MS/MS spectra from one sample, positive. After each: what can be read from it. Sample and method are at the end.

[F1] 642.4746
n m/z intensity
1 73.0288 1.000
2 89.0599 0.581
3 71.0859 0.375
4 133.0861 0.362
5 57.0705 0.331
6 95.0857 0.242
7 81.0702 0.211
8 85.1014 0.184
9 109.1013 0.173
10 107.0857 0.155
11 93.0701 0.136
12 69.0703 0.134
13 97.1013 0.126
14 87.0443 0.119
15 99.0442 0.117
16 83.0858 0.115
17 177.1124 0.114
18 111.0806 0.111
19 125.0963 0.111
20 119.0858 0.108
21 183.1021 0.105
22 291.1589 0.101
Small ions: 119.0858 C9H11+, 111.0806 C7H11O+, 109.1013 C8H13+, 107.0857 C8H11+, 99.0442 C5H7O2+, 97.1013 C7H13+, 95.0857 C7H11+, 93.0701 C7H9+, 89.0599 C4H9O2+, 87.0443 C4H7O2+, 85.1014 C6H13+, 83.0858 C6H11+, 81.0702 C6H9+, 73.0288 C3H5O2+, 71.0859 C5H11+, 69.0703 C5H9+, 57.0705 C4H9+. Often a marker: 89.0599 (polyethylene glycol unit); isomers are possible. Formula: undetermined. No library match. Eluted at 5.7 min.

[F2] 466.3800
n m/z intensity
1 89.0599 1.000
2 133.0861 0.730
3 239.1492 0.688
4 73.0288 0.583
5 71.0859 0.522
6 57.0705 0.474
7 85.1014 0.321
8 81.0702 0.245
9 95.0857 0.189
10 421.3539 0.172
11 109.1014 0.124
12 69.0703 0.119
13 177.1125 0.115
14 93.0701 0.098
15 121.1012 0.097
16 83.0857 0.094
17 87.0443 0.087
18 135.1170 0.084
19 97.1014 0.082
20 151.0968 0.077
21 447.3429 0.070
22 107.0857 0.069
Small ions: 151.0968 C6H15O4+, 135.1170 C10H15+, 109.1014 C8H13+, 107.0857 C8H11+, 97.1014 C7H13+, 95.0857 C7H11+, 93.0701 C7H9+, 89.0599 C4H9O2+, 87.0443 C4H7O2+, 85.1014 C6H13+, 83.0857 C6H11+, 81.0702 C6H9+, 73.0288 C3H5O2+, 71.0859 C5H11+, 69.0703 C5H9+, 57.0705 C4H9+. Often a marker: 89.0599 (polyethylene glycol unit); isomers are possible. Formula: undetermined. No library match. Eluted at 5.7 min.

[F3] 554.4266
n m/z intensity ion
1 89.0599 1.000 C4H9O2+
2 73.0288 0.925 C3H5O2+
3 133.0861 0.670
4 71.0859 0.366 C5H11+
5 57.0705 0.343 C4H9+
6 85.1014 0.260 C6H13+
7 327.2013 0.235 C14H31O8+
8 177.1125 0.199 C8H17O4+
9 81.0702 0.133 C6H9+
10 95.0857 0.096 C7H11+
11 99.0443 0.092 C5H7O2+
12 69.0703 0.084 C5H9+
13 93.0700 0.082 C7H9+
14 83.0857 0.074 C6H11+
15 97.1014 0.071 C7H13+
16 109.1012 0.071 C8H13+
17 209.1177 0.070 C12H17O3+
18 163.1118 0.067 C11H15O+
19 121.1014 0.066
20 447.3486 0.065
21 135.1170 0.059 C10H15+
22 107.0857 0.057 C8H11+
Likely formula C28H56O9 ([M+NH4]+, ion C28H60NO9+). This scan alone may not settle the call. Eluted at 5.7 min.
Chance of each structure for C28H56O9 [M+NH4]+: 0.23 CCCCCCCCCCCCCC(=O)OCCOCCOCCOCCOCCOCCOCCO; 0.77 not listed

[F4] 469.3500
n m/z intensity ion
1 97.0650 1.000 C6H9O+
2 313.2734 0.857 C19H37O3+
3 469.3477 0.308 precursor
4 95.0857 0.276 C7H11+
5 139.0756 0.220 C8H11O2+
6 57.0705 0.219 C4H9+
7 427.3213 0.212
8 81.0701 0.211 C6H9+
9 215.0895 0.192
10 109.1013 0.173 C8H13+
11 71.0859 0.162 C5H11+
12 85.1014 0.135 C6H13+
13 111.0807 0.134 C7H11O+
14 83.0858 0.124 C6H11+
15 69.0703 0.118 C5H9+
16 97.1014 0.115 C7H13+
17 135.1170 0.086 C10H15+
18 93.0701 0.086 C7H9+
19 121.1014 0.085
20 123.1171 0.078 C9H15+
21 107.0856 0.078 C8H11+
22 67.0547 0.074 C5H7+
Ion formula probably C27H49O6+. This scan alone may not settle the call. Eluted at 5.7 min.

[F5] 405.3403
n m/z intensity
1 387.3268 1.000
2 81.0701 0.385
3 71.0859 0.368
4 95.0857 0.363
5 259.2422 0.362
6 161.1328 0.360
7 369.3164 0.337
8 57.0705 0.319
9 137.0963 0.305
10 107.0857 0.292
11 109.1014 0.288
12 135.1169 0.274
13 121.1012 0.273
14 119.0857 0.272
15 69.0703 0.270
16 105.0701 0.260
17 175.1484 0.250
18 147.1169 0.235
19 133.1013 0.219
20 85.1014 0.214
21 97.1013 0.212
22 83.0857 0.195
Small ions: 161.1328 C12H17+, 147.1169 C11H15+, 137.0963 C9H13O+, 135.1169 C10H15+, 119.0857 C9H11+, 109.1014 C8H13+, 107.0857 C8H11+, 105.0701 C8H9+, 97.1013 C7H13+, 95.0857 C7H11+, 85.1014 C6H13+, 83.0857 C6H11+, 81.0701 C6H9+, 71.0859 C5H11+, 69.0703 C5H9+, 57.0705 C4H9+. Formula: undetermined. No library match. Eluted at 5.7 min.

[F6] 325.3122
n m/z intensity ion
1 95.0857 1.000 C7H11+
2 81.0702 0.922 C6H9+
3 57.0705 0.737 C4H9+
4 71.0860 0.655 C5H11+
5 83.0858 0.630 C6H11+
6 69.0703 0.611 C5H9+
7 109.1014 0.514 C8H13+
8 97.1014 0.507 C7H13+
9 121.1014 0.437
10 85.1014 0.381 C6H13+
11 135.1171 0.380 C10H15+
12 67.0547 0.353 C5H7+
13 123.1170 0.334 C9H15+
14 107.0857 0.321 C8H11+
15 307.2628 0.320
16 55.0548 0.262 C4H7+
17 149.1328 0.261 C11H17+
18 93.0701 0.223 C7H9+
19 97.0649 0.211 C6H9O+
20 111.1169 0.203 C8H15+
21 111.0806 0.202 C7H11O+
22 163.1486 0.195 C12H19+
Ion formula C21H41O2+; adduct and structure open. Class: Fatty Acyls. Eluted at 5.7 min.

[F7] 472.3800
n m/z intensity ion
1 427.3212 1.000 C28H43O3+ (loss of C2H7N)
2 411.3265 0.545 C28H43O2+ (loss of C2H7NO)
3 381.3159 0.403 C27H41O+ (loss of C3H9NO2)
4 412.3299 0.336
5 428.3245 0.262
6 95.0857 0.245 C7H11+
7 340.2755 0.208 C24H36O+•
8 453.3369 0.186
9 161.1327 0.175 C12H17+
10 109.1014 0.172 C8H13+
11 81.0701 0.171 C6H9+
12 369.3161 0.170 C26H41O+
13 121.1013 0.158
14 339.2690 0.138 C24H35O+
15 191.1798 0.132 C14H23+
16 454.3406 0.130
17 370.3192 0.112
18 107.0857 0.104 C8H11+
19 123.1170 0.104 C9H15+
20 135.1169 0.102 C10H15+
21 69.0703 0.101 C5H9+
22 147.1169 0.101 C11H15+
Ion formula probably C30H50NO3+. Eluted at 5.7 min.

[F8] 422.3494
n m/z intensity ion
1 195.1229 1.000 C8H19O5+
2 89.0599 0.910
3 73.0288 0.794 C3H5O2+
4 133.0861 0.497
5 71.0859 0.497 C5H11+
6 57.0705 0.481 C4H9+
7 85.1014 0.331 C6H13+
8 223.1179 0.162 C9H19O6+
9 95.0856 0.150 C7H11+
10 377.3262 0.147 C21H45O5+ (loss of CH3NO)
11 87.0443 0.146 C4H7O2+
12 387.3265 0.129
13 81.0702 0.121 C6H9+
14 151.0969 0.113 C6H15O4+
15 109.1013 0.111 C8H13+
16 177.1125 0.106
17 107.0704 0.090 C4H11O3+
18 69.0703 0.086 C5H9+
19 163.0969 0.077 C7H15O4+
20 83.0857 0.076 C6H11+
21 121.1013 0.075
22 135.1169 0.069 C10H15+
Likely formula C22H44O6 ([M+NH4]+, ion C22H48NO6+). This scan alone may not settle the call. Eluted at 5.7 min.
Chance of each structure for C22H44O6 [M+NH4]+: 0.16 CCCCCCCCCCCCCOCCOCCOCCOCCOC=O (in silico); 0.84 not listed

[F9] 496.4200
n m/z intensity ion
1 89.0599 1.000
2 133.0861 0.562
3 283.1750 0.376 C12H27O7+
4 177.1125 0.188
5 71.0860 0.100 C5H11+
6 57.0705 0.097 C4H9+
7 85.1014 0.072 C6H13+
8 95.0856 0.050 C7H11+
9 81.0701 0.046 C6H9+
10 109.1013 0.042 C8H13+
Likely formula C26H54O7 ([M+NH4]+, ion C26H58NO7+). Eluted at 5.7 min.
Chance of each structure for C26H54O7 [M+NH4]+: 0.30 3,6,9,12,15,18-Hexaoxadotriacontan-1-ol, CCCCCCCCCCCCCCOCCOCCOCCOCCOCCOCCO; 0.07 CCCCCCCCCCCCC(C)OCCOCCOCCOCCOCCOCCO (in silico); 0.63 not listed

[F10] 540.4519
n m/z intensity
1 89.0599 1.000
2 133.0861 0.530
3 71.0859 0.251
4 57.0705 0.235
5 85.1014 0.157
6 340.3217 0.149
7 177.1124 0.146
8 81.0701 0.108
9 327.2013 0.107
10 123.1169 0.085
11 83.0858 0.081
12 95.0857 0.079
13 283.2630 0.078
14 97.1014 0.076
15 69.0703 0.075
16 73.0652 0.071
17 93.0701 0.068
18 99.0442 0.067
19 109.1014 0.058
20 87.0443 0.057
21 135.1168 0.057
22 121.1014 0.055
Small ions: 135.1168 C10H15+, 123.1169 C9H15+, 109.1014 C8H13+, 99.0442 C5H7O2+, 97.1014 C7H13+, 95.0857 C7H11+, 93.0701 C7H9+, 89.0599 C4H9O2+, 87.0443 C4H7O2+, 85.1014 C6H13+, 83.0858 C6H11+, 81.0701 C6H9+, 73.0652 C4H9O+, 71.0859 C5H11+, 69.0703 C5H9+, 57.0705 C4H9+. Often a marker: 89.0599 (polyethylene glycol unit); isomers are possible. Formula: undetermined. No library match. Eluted at 5.7 min.

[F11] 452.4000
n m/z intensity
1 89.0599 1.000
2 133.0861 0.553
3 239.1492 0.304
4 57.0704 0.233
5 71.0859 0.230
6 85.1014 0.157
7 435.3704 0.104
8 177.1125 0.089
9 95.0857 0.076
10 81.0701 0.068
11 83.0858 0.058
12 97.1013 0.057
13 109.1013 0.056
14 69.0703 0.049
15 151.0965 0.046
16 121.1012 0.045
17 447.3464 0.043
Small ions: 109.1013 C8H13+, 97.1013 C7H13+, 95.0857 C7H11+, 89.0599 C4H9O2+, 85.1014 C6H13+, 83.0858 C6H11+, 81.0701 C6H9+, 71.0859 C5H11+, 57.0704 C4H9+. Often a marker: 89.0599 (polyethylene glycol unit); isomers are possible. Formula: undetermined. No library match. Eluted at 5.7 min.

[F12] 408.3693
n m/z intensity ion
1 89.0599 1.000
2 195.1229 0.538 C8H19O5+
3 133.0861 0.416
4 71.0859 0.244 C5H11+
5 57.0705 0.222 C4H9+
6 85.1014 0.190 C6H13+
7 391.3466 0.119
8 373.3098 0.102
9 95.0856 0.091 C7H11+
10 177.1126 0.089
11 107.0704 0.088 C4H11O3+
12 81.0701 0.086 C6H9+
13 355.2999 0.070
14 109.1014 0.066 C8H13+
15 151.0967 0.066 C6H15O4+
16 83.0858 0.063 C6H11+
17 97.1013 0.063 C7H13+
18 69.0703 0.060 C5H9+
19 121.1015 0.046
20 215.1436 0.042
Tentatively 2-[2-[2-(2-tetradecoxyethoxy)ethoxy]ethoxy]ethanol, CCCCCCCCCCCCCCOCCOCCOCCOCCO or a related isomer (C22H46O5, [M+NH4]+). Class: Organooxygen compounds. Eluted at 5.7 min.
Chance of each structure for C22H46O5 [M+NH4]+: 0.67 2-[2-[2-(2-tetradecoxyethoxy)ethoxy]ethoxy]ethanol, CCCCCCCCCCCCCCOCCOCCOCCOCCO; 0.33 not listed

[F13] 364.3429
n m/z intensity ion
1 89.0599 1.000
2 151.0967 0.886 C6H15O4+
3 71.0859 0.213 C5H11+
4 133.0860 0.208
5 57.0704 0.203 C4H9+
6 85.1014 0.135 C6H13+
7 347.3181 0.070
8 107.0704 0.064 C4H11O3+
9 95.0858 0.048 C7H11+
10 81.0701 0.046 C6H9+
Tentatively 2-[2-(2-tetradecoxyethoxy)ethoxy]ethanol, CCCCCCCCCCCCCCOCCOCCOCCO or a related isomer (C20H42O4, [M+NH4]+). Class: Organooxygen compounds. Eluted at 5.7 min.
Chance of each structure for C20H42O4 [M+NH4]+: 0.59 2-[2-(2-tetradecoxyethoxy)ethoxy]ethanol, CCCCCCCCCCCCCCOCCOCCOCCO; 0.41 not listed

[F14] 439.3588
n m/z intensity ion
1 439.3595 1.000 precursor
2 409.3471 0.314 C29H45O+ (loss of CH2O)
3 421.3490 0.299
4 95.0857 0.230 C7H11+
5 81.0702 0.154 C6H9+
6 259.2057 0.147 C18H27O+
7 109.1013 0.139 C8H13+
8 121.1013 0.108
9 69.0703 0.095 C5H9+
10 135.1170 0.092 C10H15+
11 385.3107 0.091 C26H41O2+ (loss of C4H6)
12 107.0856 0.089 C8H11+
13 87.0443 0.089 C4H7O2+
14 83.0858 0.086 C6H11+
15 123.1170 0.084 C9H15+
16 97.1014 0.077 C7H13+
17 375.3265 0.076 C25H43O2+ (loss of C5H4)
18 93.0700 0.076 C7H9+
19 57.0705 0.075 C4H9+
20 149.1328 0.074 C11H17+
21 175.1483 0.070 C13H19+
22 71.0859 0.065 C5H11+
Ion formula probably C30H47O2+. This scan alone may not settle the call. Eluted at 5.7 min.

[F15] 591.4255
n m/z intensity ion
1 411.3628 1.000 C29H47O+
2 81.0702 0.165 C6H9+
3 412.3663 0.116
4 429.3734 0.051 C29H49O2+
5 95.0857 0.041 C7H11+
Tentatively CCC(CCC(C)C1CCC2C3C(=O)C=C4CC(OC5OC(CO)C(O)C(O)C5O)CCC4(C)C3CCC12C)C(C)C or a related isomer (C35H58O7, [M+H]+). Class: Steroids and steroid derivatives. Eluted at 5.7 min.
Chance of each structure for C35H58O7 [M+H]+: 0.67 CCC(CCC(C)C1CCC2C3C(=O)C=C4CC(OC5OC(CO)C(O)C(O)C5O)CCC4(C)C3CCC12C)C(C)C; 0.33 not listed

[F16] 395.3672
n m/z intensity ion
1 395.3679 1.000 precursor
2 81.0702 0.912 C6H9+
3 95.0857 0.680 C7H11+
4 145.1014 0.675 C11H13+
5 159.1172 0.648 C12H15+
6 133.1013 0.557
7 109.1014 0.445 C8H13+
8 147.1170 0.436 C11H15+
9 71.0860 0.434 C5H11+
10 57.0705 0.392 C4H9+
11 69.0703 0.354 C5H9+
12 97.1013 0.312 C7H13+
13 83.0858 0.311 C6H11+
14 85.1014 0.306 C6H13+
15 121.1014 0.299
16 107.0857 0.299 C8H11+
17 105.0701 0.290 C8H9+
18 89.0599 0.278
19 173.1328 0.270 C13H17+
20 93.0701 0.266 C7H9+
21 67.0547 0.245 C5H7+
22 123.1169 0.244 C9H15+
Likely formula C29H50O2 ([M+H-2H2O]+, ion C29H47+). Class: Steroids and steroid derivatives. Eluted at 5.7 min.

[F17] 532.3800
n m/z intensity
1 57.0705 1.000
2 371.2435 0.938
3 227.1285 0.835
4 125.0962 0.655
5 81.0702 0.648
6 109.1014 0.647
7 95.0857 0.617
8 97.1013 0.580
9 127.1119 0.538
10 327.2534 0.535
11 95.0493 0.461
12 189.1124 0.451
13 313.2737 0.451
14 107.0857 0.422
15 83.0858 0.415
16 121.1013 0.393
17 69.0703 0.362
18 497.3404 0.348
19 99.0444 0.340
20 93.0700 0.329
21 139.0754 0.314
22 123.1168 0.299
Small ions: 127.1119 C8H15O+, 123.1168 C9H15+, 109.1014 C8H13+, 107.0857 C8H11+, 99.0444 C5H7O2+, 97.1013 C7H13+, 95.0857 C7H11+, 95.0493 C6H7O+, 93.0700 C7H9+, 83.0858 C6H11+, 81.0702 C6H9+, 69.0703 C5H9+, 57.0705 C4H9+. Formula: undetermined. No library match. Eluted at 5.7 min.

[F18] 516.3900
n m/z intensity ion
1 123.0806 1.000
2 481.3523 0.722 C28H49O6+ (loss of H2O + NH3)
3 313.2734 0.643 C19H37O3+
4 95.0857 0.597 C7H11+
5 81.0702 0.550 C6H9+
6 243.1229 0.474 C12H19O5+
7 57.0705 0.378 C4H9+
8 95.0493 0.321 C6H7O+
9 207.1019 0.280 C12H15O3+
10 71.0860 0.276 C5H11+
11 187.0968 0.274 C9H15O4+
12 97.0649 0.263 C6H9O+
13 151.0756 0.255 C9H11O2+
14 141.0913 0.252 C8H13O2+
15 109.1014 0.247 C8H13+
16 125.0599 0.225 C7H9O2+
17 225.1125 0.217 C12H17O4+
18 69.0703 0.209 C5H9+
19 83.0858 0.199 C6H11+
20 143.0705 0.185 C7H11O3+
21 363.1728 0.182
22 85.1014 0.167 C6H13+
Ion formula probably C28H54NO7+. Eluted at 5.7 min.

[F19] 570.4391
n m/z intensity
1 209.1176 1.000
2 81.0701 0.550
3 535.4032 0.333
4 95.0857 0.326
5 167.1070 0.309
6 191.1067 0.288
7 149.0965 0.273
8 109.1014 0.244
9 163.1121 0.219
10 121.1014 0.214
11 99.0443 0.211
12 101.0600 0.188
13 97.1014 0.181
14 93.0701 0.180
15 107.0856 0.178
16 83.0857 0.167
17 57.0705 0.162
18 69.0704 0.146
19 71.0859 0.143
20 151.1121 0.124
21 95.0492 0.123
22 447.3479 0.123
Precursor loses H2O + NH3 to 535.4032. Small ions: 163.1121 C11H15O+, 151.1121 C10H15O+, 149.0965 C10H13O+, 109.1014 C8H13+, 107.0856 C8H11+, 101.0600 C5H9O2+, 99.0443 C5H7O2+, 97.1014 C7H13+, 95.0857 C7H11+, 95.0492 C6H7O+, 93.0701 C7H9+, 83.0857 C6H11+, 81.0701 C6H9+, 71.0859 C5H11+, 69.0704 C5H9+, 57.0705 C4H9+. Formula: undetermined. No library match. Eluted at 5.7 min.

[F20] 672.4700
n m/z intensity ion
1 87.0443 1.000 C4H7O2+
2 227.1278 0.439 C12H19O4+
3 125.0963 0.310
4 95.0857 0.257 C7H11+
5 81.0702 0.237 C6H9+
6 189.1125 0.232 C9H17O4+
7 97.1013 0.229 C7H13+
8 83.0858 0.217 C6H11+
9 59.0497 0.201 C3H7O+
10 109.1013 0.190 C8H13+
11 107.0857 0.167 C8H11+
12 213.1120 0.165 C11H17O4+
13 121.1012 0.153
14 111.0807 0.151 C7H11O+
15 93.0702 0.135 C7H9+
16 57.0705 0.132 C4H9+
17 71.0860 0.131 C5H11+
18 135.1171 0.129 C10H15+
19 123.0806 0.120
20 149.0963 0.117 C10H13O+
21 69.0704 0.115 C5H9+
22 119.0856 0.114 C9H11+
Ion formula probably C36H66NO10+. Eluted at 5.7 min.

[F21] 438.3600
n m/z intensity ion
1 385.3107 1.000 C26H41O2+ (loss of 2 H2O + NH3)
2 375.3265 0.896 C25H43O2+ (loss of CH5NO2)
3 403.3210 0.653 C26H43O3+ (loss of H2O + NH3)
4 95.0857 0.436 C7H11+
5 81.0702 0.347 C6H9+
6 109.1014 0.338 C8H13+
7 235.1697 0.293 C15H23O2+
8 69.0703 0.287 C5H9+
9 83.0858 0.253 C6H11+
10 99.0443 0.252 C5H7O2+
11 121.1013 0.251
12 57.0705 0.246 C4H9+
13 421.3395 0.245
14 97.1014 0.228 C7H13+
15 71.0859 0.225 C5H11+
16 123.1169 0.217 C9H15+
17 107.0857 0.214 C8H11+
18 221.1540 0.185 C14H21O2+
19 135.1170 0.181 C10H15+
20 181.1226 0.179 C11H17O2+
21 93.0700 0.168 C7H9+
22 85.1014 0.167 C6H13+
Likely formula C26H44O4 ([M+NH4]+, ion C26H48NO4+). This scan alone may not settle the call. Eluted at 5.8 min.

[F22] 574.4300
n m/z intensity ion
1 313.2734 1.000 C19H37O3+
2 283.1539 0.592 C15H23O5+
3 539.3948 0.557 C31H55O7+ (loss of H2O + NH3)
4 227.1282 0.466 C12H19O4+
5 163.1120 0.391 C11H15O+
6 301.1643 0.389 C15H25O6+
7 181.1226 0.386 C11H17O2+
8 191.1069 0.378 C12H15O2+
9 245.1386 0.285 C12H21O5+
10 121.1013 0.219
11 111.0442 0.196 C6H7O2+
12 95.0857 0.193 C7H11+
13 57.0705 0.186 C4H9+
14 109.1013 0.174 C8H13+
15 71.0860 0.166 C5H11+
16 81.0701 0.147 C6H9+
17 153.1277 0.138 C10H17O+
18 135.1169 0.129 C10H15+
19 85.1014 0.125 C6H13+
20 209.1176 0.109 C12H17O3+
21 83.0858 0.103 C6H11+
22 139.1119 0.102 C9H15O+
Ion formula probably C31H60NO8+. Eluted at 5.8 min.

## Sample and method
Species: Homo sapiens
Instrument: Q Exactive
Material: oral cavity
Extract: ethanol-water (9:1)
Clinical group: healthy
Method: C18 positive ESI, Q Exactive
Study: Amerindians UrbanizationGradient
MassIVE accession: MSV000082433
